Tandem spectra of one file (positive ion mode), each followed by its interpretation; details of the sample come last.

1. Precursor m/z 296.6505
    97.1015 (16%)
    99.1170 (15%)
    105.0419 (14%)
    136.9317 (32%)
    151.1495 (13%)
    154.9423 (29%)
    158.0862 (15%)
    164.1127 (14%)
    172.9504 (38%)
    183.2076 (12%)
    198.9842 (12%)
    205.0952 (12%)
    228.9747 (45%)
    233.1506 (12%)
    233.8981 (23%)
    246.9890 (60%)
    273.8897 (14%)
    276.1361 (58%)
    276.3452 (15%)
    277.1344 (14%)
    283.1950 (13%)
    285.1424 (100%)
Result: No formula scored well. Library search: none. tR 549 s.

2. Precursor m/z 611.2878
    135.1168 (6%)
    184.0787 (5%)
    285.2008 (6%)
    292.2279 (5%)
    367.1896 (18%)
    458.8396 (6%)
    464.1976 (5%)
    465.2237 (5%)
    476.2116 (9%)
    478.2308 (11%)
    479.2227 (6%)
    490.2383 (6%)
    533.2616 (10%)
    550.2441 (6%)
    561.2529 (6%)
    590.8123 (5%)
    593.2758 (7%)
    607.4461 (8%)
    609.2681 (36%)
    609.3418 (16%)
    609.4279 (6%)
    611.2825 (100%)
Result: Losses from the precursor: H2O to 593.2758. By mass alone: 135.1168 C10H15+. No formula scored well. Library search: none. tR 583 s.

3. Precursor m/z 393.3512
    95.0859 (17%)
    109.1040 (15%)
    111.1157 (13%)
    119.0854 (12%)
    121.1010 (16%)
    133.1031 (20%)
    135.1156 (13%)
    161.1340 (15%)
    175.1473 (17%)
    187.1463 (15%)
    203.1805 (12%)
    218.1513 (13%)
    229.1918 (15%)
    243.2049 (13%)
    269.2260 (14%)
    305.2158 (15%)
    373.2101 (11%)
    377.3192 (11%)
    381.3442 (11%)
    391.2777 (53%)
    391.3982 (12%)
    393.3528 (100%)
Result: Tentative composition C29H45+. Another ion of the same compound would help confirm this. tR 607 s.

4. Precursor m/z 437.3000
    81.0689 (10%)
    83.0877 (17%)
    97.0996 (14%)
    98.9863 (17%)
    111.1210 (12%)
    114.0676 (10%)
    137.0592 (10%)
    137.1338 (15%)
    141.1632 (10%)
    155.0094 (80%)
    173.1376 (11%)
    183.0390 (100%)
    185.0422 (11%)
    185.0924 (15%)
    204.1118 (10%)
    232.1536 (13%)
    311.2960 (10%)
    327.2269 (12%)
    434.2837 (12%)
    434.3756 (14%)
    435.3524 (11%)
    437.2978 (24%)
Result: By mass alone: 141.1632 C10H21+. No formula scored well. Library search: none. tR 649 s.

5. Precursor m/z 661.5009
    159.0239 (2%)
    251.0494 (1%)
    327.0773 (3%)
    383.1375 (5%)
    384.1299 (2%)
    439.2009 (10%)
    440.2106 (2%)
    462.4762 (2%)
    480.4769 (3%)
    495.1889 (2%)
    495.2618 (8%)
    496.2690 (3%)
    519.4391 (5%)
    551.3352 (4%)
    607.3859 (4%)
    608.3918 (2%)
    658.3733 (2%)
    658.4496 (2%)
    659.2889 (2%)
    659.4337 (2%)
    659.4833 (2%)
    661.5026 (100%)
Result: No formula scored well. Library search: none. tR 691 s.

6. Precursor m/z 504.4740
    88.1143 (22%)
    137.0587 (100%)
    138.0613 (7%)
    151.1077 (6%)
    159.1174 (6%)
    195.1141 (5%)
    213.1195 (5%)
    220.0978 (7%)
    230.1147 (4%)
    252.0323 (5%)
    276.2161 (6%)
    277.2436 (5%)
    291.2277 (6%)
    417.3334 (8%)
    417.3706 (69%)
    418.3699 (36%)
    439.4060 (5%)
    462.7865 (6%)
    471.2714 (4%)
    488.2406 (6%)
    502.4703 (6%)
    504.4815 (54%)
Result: By mass alone: 159.1174 C12H15+, 151.1077 C5H15N2O3+. Tentative formulas, best first: C33H62NO2+ (score 0.36, explains 40%). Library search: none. tR 692 s.

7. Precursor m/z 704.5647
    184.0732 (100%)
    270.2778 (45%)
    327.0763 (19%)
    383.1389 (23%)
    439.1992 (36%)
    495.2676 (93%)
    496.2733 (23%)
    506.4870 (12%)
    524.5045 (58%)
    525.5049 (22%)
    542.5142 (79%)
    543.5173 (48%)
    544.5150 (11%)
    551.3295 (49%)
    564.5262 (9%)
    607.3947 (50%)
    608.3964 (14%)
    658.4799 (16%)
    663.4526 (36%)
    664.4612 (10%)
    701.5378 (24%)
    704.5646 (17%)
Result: Losses from the precursor: C6H10O5 to 542.5142, C6H12O6 to 524.5045. No formula scored well. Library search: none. tR 697 s.

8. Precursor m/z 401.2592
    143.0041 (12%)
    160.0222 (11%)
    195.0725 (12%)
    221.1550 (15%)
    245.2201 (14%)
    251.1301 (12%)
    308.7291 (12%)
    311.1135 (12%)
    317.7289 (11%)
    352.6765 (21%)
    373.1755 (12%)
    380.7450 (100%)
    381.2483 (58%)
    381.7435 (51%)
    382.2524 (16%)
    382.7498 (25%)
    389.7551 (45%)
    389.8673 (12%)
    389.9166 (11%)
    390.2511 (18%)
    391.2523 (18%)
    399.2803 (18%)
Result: No formula scored well. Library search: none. tR 703 s.

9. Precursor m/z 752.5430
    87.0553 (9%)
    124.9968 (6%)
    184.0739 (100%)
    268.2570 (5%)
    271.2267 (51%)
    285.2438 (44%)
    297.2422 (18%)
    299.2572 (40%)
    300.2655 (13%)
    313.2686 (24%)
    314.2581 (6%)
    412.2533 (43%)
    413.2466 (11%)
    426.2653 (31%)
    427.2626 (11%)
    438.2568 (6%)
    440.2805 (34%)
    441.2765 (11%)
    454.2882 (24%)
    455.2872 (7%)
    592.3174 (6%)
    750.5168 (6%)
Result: Tentative composition C39H79NO10P+. Confidence 0.58. tR 711 s.
Peak formulas, by exact mass: 184.0739 C5H15NO4P+; 271.2267 C16H31O3+; 285.2438 C17H33O3+; 297.2422 C18H33O3+; 299.2572 C18H35O3+

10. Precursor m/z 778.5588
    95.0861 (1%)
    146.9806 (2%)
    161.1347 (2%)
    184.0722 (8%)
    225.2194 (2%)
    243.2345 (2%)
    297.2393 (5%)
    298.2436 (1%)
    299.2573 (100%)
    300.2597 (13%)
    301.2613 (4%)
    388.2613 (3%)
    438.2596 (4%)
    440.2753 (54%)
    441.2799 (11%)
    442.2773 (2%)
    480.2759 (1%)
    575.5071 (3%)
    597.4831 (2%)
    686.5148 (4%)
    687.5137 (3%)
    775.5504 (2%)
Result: Tentative composition C41H81NO10P+. Confidence 0.78. tR 723 s.
Peak formulas, by exact mass: 184.0722 C5H15NO4P+; 299.2573 C18H35O3+; 440.2753 C20H43NO7P+; 686.5148 C38H73NO7P+

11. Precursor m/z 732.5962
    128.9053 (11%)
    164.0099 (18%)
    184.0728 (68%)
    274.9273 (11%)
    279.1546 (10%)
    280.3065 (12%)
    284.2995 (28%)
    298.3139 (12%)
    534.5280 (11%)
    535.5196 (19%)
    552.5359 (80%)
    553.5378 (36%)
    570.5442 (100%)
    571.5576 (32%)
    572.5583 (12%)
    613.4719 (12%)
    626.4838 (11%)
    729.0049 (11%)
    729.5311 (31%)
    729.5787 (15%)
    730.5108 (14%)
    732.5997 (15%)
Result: Losses from the precursor: C6H10O5 to 570.5442, C6H12O6 to 552.5359. No formula scored well. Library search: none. tR 754 s.

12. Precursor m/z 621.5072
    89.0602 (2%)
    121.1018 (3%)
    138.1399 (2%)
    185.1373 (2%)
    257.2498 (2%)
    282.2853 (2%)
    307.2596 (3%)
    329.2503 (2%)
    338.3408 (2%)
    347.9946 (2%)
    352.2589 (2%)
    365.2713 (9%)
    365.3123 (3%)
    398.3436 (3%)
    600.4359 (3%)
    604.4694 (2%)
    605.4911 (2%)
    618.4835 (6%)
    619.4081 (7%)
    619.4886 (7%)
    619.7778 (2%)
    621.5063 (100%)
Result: Tentative composition C38H69O6+. This scan alone may not settle the call. tR 766 s.

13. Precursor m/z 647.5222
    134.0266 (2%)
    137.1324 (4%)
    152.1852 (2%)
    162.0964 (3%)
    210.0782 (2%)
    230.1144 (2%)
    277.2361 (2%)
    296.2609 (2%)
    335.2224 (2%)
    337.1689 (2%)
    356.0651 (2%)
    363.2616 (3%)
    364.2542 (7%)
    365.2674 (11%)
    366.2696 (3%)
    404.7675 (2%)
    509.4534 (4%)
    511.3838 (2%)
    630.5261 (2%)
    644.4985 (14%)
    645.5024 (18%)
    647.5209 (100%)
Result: Tentative composition C40H71O6+. tR 770 s.

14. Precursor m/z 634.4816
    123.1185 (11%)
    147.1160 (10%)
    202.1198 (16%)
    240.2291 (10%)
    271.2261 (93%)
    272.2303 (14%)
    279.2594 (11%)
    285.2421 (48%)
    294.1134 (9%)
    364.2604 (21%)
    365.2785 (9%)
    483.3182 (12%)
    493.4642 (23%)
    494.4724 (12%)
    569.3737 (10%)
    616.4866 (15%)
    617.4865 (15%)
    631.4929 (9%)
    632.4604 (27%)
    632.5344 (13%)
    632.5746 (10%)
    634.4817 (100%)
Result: Tentative composition C34H69NO7P+. This scan alone may not settle the call. Confidence 0.72. tR 778 s.
Peak formulas, by exact mass: 147.1160 C11H15+; 271.2261 C16H31O3+; 285.2421 C17H33O3+; 364.2604 C18H39NO4P+; 493.4642 C32H61O3+; 634.4817 precursor

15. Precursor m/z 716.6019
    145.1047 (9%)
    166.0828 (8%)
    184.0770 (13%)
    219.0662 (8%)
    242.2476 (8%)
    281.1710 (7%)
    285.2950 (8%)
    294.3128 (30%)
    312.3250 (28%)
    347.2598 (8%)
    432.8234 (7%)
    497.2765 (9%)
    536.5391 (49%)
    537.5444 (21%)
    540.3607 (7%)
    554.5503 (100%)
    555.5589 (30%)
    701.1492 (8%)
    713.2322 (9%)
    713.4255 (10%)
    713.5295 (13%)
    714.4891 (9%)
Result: Probably HexCer 35:0;O2, C41H81NO8, as [M+H]+. Confidence 0.75. tR 791 s.
Peak formulas, by exact mass: 219.0662 C12H11O4+; 242.2476 C15H32NO+; 312.3250 C20H42NO+; 536.5391 C35H70NO2+; 554.5503 C35H72NO3+

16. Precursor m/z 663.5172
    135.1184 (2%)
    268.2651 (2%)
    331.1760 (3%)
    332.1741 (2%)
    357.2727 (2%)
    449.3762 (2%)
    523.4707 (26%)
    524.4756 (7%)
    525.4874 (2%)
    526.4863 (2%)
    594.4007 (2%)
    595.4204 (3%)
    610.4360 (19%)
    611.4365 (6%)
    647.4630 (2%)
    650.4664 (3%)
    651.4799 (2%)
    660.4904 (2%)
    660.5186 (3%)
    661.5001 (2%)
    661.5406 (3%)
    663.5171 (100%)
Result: Tentative composition C40H71O7+. tR 794 s.

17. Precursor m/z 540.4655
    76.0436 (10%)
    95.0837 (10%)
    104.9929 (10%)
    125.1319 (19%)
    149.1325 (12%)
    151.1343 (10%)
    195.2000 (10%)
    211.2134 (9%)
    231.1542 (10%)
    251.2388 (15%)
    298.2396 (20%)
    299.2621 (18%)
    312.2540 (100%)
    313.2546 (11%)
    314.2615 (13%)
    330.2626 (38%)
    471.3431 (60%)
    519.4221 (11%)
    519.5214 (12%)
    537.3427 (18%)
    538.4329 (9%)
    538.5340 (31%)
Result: By mass alone: 149.1325 C11H17+, 125.1319 C9H17+. No formula scored well. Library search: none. tR 797 s.

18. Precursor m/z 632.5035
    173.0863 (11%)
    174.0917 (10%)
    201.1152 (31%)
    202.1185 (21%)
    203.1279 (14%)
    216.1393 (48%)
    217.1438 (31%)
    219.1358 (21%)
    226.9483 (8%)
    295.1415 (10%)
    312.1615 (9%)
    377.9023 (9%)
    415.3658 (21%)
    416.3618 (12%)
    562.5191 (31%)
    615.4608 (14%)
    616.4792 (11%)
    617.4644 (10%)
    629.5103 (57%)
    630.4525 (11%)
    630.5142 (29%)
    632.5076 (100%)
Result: No formula scored well. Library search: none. tR 855 s.

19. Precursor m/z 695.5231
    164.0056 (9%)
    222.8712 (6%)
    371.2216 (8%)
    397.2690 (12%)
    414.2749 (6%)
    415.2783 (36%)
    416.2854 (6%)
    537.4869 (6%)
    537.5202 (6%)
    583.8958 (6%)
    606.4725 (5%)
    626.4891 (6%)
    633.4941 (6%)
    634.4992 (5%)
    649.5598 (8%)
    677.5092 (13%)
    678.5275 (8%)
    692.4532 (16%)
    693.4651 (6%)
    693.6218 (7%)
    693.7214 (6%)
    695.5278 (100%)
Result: No formula scored well. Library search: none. tR 856 s.

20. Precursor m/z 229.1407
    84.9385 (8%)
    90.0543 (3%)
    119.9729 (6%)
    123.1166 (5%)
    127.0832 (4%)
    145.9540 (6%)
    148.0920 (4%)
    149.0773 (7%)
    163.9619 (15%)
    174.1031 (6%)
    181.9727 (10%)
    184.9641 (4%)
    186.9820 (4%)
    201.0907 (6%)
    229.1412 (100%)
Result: No formula scored well. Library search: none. tR 862 s.

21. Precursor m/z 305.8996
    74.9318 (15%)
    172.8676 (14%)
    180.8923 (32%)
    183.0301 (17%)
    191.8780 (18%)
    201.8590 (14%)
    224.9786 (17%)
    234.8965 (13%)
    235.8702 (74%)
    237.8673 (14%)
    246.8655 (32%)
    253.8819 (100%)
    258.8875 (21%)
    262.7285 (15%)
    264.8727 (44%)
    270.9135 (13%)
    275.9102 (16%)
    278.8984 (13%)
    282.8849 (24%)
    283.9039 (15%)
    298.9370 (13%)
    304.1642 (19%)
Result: Reads as inorganic or metal-containing ion. Confidence 0.65. tR 900 s.

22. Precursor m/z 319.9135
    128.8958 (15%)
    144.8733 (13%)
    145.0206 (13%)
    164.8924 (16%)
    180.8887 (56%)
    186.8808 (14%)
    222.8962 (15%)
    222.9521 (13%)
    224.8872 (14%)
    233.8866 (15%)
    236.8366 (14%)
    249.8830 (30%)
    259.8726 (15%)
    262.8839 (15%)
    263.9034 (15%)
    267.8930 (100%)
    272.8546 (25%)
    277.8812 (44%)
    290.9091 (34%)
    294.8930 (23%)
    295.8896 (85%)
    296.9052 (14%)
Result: Reads as inorganic or metal-containing ion. Confidence 0.65. tR 900 s.

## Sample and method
Species: Mus musculus
MS platform: maXis
Preparation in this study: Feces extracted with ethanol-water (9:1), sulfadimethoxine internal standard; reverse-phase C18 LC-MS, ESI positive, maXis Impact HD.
Extract: ethanol-water (9:1)
Method: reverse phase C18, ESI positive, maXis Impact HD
Time: 6 months
Material: feces
Antibiotics: none
Strain: C57Bl/6
Genotype: wild type
Treatment: normal chow diet
Dataset: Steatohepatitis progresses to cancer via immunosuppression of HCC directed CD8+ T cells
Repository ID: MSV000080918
